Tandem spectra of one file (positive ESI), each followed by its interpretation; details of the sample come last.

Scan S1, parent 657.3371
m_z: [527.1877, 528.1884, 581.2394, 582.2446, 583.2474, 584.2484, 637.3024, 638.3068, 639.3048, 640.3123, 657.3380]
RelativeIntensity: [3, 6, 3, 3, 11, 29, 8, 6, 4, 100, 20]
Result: Neutral losses: NH3 to 640.3123. Formula candidates: C35H49N2O10+ (score 0.28, explains 67%). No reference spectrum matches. Elutes at 2.8 min.

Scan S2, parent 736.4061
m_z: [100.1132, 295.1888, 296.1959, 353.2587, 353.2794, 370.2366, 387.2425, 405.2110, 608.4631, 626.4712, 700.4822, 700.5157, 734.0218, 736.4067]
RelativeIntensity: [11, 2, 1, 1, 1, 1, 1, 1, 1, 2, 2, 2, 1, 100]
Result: Fragments with one fitting formula: 100.1132 C6H14N+. No confident formula. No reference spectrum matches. Elutes at 2.8 min.

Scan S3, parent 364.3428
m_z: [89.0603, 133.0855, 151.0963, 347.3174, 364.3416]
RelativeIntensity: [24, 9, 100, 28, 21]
ion: [null, null, "C6H15O4+", "C20H43O4+ loss of NH3", "C20H46NO4+ precursor"]
Result: Likely 2-[2-(2-tetradecoxyethoxy)ethoxy]ethanol, CCCCCCCCCCCCCCOCCOCCOCCO or a close isomer (C20H42O4, [M+NH4]+). Class: Organooxygen compounds. Elutes at 2.8 min.
Candidates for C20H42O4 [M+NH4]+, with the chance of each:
2-[2-(2-tetradecoxyethoxy)ethoxy]ethanol, CCCCCCCCCCCCCCOCCOCCOCCO, p=72%
something else, p=28%

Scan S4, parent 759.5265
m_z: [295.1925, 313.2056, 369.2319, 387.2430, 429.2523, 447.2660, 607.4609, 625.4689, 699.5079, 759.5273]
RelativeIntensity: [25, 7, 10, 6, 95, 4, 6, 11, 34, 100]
ion: [null, null, null, null, null, null, null, null, "C38H72N2O7P+ loss of C2H4O2", "C40H76N2O9P+ precursor"]
Result: A weak lead: PC 32:4;O, C40H72NO9P, [M+NH4]+. A better scan would help confirm this. Elutes at 2.8 min.

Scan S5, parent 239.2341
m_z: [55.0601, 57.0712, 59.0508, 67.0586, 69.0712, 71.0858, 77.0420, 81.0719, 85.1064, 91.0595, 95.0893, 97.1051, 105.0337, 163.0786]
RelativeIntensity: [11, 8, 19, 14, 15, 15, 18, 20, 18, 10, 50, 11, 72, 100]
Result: No confident formula. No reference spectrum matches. Elutes at 2.8 min.

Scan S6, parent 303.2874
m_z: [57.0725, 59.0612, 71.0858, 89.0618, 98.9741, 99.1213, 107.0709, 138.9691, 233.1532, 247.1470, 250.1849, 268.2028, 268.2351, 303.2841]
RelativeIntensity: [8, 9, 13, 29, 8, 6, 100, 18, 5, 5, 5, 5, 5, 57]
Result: Fragments with one fitting formula: 71.0858 C5H11+, 59.0612 C2H7N2+. No confident formula. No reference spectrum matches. Elutes at 2.9 min.

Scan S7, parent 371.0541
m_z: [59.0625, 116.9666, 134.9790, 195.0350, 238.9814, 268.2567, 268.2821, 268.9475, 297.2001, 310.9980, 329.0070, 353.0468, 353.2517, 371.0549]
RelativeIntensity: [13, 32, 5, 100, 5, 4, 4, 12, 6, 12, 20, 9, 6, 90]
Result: Likely metal adduct ion. A better scan would help confirm this. Elutes at 2.9 min.

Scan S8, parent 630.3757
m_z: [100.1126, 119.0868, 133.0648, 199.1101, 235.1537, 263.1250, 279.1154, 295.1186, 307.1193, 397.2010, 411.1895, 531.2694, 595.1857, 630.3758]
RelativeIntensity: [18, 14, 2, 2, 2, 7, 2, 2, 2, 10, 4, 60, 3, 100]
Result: Fragments with one fitting formula: 119.0868 C9H11+, 100.1126 C6H14N+. No confident formula. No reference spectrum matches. Elutes at 3.0 min.

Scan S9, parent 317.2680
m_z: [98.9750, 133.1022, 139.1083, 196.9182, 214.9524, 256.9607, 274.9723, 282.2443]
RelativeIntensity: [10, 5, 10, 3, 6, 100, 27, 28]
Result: Ion formula probably C18H37O4+. A better scan would help confirm this. Much of the strong signal is not assigned to this ion. Elutes at 3.0 min.

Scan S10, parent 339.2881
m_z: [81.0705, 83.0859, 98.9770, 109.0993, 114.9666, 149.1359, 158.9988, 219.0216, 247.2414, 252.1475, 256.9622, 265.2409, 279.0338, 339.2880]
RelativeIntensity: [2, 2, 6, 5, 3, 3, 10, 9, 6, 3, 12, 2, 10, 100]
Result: Ion formula probably C21H39O3+. A better scan would help confirm this. Elutes at 3.0 min.

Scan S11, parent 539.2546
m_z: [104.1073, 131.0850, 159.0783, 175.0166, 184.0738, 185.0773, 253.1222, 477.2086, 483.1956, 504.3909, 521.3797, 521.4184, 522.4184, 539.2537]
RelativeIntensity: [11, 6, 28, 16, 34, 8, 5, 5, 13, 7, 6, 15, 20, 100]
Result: Neutral losses: C4H8 to 483.1956. Fragments with one fitting formula: 104.1073 C5H14NO+. Possible markers: 104.1073 (choline). No confident formula. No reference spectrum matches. Elutes at 3.0 min.

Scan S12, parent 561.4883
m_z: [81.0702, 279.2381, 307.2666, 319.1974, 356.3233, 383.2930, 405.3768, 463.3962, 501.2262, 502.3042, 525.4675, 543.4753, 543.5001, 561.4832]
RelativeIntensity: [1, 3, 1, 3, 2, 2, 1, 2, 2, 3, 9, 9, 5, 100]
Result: Fragments with one fitting formula: 81.0702 C6H9+. No confident formula. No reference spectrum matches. Elutes at 3.0 min.

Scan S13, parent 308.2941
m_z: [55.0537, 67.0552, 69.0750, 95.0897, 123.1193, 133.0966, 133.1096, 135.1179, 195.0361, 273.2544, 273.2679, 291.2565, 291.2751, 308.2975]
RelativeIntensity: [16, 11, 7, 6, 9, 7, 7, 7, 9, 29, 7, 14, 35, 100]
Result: Ion formula probably C20H38NO+. Elutes at 3.1 min.

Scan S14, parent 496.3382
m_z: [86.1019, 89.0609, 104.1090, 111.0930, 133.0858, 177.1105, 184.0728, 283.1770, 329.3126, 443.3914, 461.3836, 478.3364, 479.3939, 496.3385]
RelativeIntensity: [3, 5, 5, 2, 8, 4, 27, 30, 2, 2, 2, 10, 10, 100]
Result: Composition C24H51NO7P+; not identified further. A better scan would help confirm this. Elutes at 3.1 min.

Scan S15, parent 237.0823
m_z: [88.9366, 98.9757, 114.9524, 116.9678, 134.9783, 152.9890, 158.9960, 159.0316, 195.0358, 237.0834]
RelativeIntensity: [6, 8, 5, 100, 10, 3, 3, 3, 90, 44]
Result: Reads as calcium adduct ion (CaC8H21O3S+). Elutes at 3.1 min.

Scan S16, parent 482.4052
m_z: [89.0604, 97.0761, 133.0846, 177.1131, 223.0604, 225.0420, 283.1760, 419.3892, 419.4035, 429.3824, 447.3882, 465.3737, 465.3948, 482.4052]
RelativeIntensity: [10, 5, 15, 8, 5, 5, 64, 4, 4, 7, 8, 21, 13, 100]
ion: [null, null, null, null, null, null, "C12H27O7+", null, null, null, null, null, null, "C25H56NO7+ precursor"]
Result: Ion C25H56NO7+, likely [M+NH4]+ of C25H52O7; structure open. A better scan would help confirm this. Elutes at 3.1 min.
Candidates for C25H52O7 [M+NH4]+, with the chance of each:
CCCCCCCCCCCCCOCCOCCOCCOCCOCCOCCO, p=16%
CCCCCCCCCCCC(C)OCCOCCOCCOCCOCCOCCO (in silico), p=4%
something else, p=80%

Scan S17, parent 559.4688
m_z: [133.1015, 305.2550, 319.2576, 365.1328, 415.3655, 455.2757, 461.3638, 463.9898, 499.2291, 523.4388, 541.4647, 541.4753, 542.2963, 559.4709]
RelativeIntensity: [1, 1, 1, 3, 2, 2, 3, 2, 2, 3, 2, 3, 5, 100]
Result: Ion formula probably C36H63O4+. A better scan would help confirm this. Elutes at 3.1 min.

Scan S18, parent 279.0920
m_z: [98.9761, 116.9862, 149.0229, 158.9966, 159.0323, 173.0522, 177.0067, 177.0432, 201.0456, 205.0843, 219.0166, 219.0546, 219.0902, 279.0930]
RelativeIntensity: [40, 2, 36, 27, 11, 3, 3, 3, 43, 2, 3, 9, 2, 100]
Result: Composition C18H16OP+; not identified further. Elutes at 3.1 min.

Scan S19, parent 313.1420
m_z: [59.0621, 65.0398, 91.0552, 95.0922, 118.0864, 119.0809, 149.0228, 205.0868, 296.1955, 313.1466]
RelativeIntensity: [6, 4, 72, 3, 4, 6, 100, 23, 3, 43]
ion: [null, null, "C7H7+", null, null, null, "C8H5O3+", "C12H13O3+", null, "C19H21O4+ precursor"]
Result: Likely Benzyl butyl phthalate, CCCCOC(=O)c1ccccc1C(=O)OCc1ccccc1 or a close isomer (C19H20O4, [M+H]+). Elutes at 3.2 min.
Candidates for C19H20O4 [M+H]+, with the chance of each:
Benzyl butyl phthalate, CCCCOC(=O)c1ccccc1C(=O)OCc1ccccc1, p=46%
something else, p=54%

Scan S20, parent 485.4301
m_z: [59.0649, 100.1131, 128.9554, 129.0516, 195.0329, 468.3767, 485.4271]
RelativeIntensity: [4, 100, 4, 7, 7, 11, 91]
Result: Fragments with one fitting formula: 100.1131 C6H14N+. Formula candidates: C28H57N2O4+ (score 0.16, explains 56%). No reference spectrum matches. Elutes at 3.2 min.

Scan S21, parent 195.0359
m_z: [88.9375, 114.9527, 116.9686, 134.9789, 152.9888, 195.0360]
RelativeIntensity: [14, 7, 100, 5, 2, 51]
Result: Likely inorganic or metal-containing ion. Elutes at 3.2 min.

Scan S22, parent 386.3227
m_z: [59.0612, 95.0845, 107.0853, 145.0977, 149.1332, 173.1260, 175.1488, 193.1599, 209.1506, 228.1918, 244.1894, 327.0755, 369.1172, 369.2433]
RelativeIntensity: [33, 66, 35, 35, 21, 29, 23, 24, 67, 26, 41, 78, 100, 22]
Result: Fragments with one fitting formula: 149.1332 C11H17+, 59.0612 C2H7N2+. No confident formula. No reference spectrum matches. Elutes at 3.2 min.

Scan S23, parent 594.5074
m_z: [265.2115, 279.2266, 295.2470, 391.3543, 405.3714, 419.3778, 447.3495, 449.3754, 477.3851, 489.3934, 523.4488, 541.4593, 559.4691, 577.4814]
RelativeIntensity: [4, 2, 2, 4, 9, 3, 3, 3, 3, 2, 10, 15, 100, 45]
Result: Ion formula probably C36H68NO5+. This ion alone may not settle the call. Elutes at 3.2 min.

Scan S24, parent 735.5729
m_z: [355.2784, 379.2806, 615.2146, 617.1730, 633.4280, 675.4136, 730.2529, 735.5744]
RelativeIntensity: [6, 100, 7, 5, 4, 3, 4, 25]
ion: [null, "C21H40NaO4+", null, null, null, null, null, "C42H80NaO8+ precursor"]
Result: Probably MG 18:1, C21H40O4, as [2M+Na]+. This ion alone may not settle the call. Elutes at 3.2 min.

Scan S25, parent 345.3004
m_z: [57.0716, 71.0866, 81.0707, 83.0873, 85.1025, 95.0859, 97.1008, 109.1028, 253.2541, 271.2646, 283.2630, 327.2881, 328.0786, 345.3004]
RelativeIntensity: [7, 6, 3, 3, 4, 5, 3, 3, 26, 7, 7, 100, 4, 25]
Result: Composition C20H41O4+; not identified further. Elutes at 3.2 min.

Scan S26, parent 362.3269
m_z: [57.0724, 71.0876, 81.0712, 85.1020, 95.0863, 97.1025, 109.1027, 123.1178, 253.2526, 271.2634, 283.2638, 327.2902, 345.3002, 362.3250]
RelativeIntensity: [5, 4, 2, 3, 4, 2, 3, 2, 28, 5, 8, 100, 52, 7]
ion: [null, null, null, null, "C7H11+", null, null, null, "C17H33O+", "C17H35O2+ loss of C3H9NO2", "C18H35O2+ loss of C2H9NO2", "C20H39O3+ loss of H2O + NH3", "C20H41O4+ loss of NH3", "C20H44NO4+ precursor"]
Result: Probably MG 17:0, C20H40O4, as [M+NH4]+. Elutes at 3.2 min.

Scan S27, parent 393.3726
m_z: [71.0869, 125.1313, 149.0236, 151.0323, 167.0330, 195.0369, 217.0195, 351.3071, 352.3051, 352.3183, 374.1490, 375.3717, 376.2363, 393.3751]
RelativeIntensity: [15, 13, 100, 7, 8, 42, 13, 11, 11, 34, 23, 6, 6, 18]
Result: Fragments with one fitting formula: 71.0869 C5H11+. No confident formula. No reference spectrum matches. Elutes at 3.2 min.

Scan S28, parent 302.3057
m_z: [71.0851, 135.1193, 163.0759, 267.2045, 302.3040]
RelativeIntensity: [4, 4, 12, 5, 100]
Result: Ion formula probably C18H40NO2+. Elutes at 3.3 min.

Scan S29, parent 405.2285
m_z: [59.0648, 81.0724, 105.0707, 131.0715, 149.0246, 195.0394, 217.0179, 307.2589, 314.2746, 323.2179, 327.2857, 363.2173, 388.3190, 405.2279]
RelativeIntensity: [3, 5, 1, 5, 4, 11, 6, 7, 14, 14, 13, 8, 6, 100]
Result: Fragments with one fitting formula: 131.0715 C6H11O3+, 105.0707 C8H9+. No confident formula. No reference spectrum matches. Elutes at 3.3 min.

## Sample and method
Sample origin: Homo sapiens
Study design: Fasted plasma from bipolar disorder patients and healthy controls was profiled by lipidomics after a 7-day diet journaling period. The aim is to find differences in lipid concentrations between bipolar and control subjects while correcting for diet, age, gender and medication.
Run details: method: positive mode QTOF; material: fasted plasma; clinical group: healthy control
Title: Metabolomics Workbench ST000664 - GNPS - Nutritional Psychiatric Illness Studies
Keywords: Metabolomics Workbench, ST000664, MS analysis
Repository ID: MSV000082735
